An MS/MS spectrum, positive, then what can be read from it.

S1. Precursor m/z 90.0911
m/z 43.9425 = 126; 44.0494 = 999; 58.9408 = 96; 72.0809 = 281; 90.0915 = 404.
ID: Ion C4H12NO+, likely [M+H]+ of C4H11NO; structure open. The spectrum may be mixed. Elutes at 227 s. Energy setting: 50.
Chance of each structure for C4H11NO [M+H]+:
Dimethylethanolamine, CN(C)CCO, p=10%
other, p=90%
Annotated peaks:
90.0915: precursor
72.0809: C4H10N+ (H2O lost)
44.0494: C2H6N+ (C2H6O lost)

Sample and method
Instrument: Thermo Orbitrap Exploris 240
Run type: blank
Title: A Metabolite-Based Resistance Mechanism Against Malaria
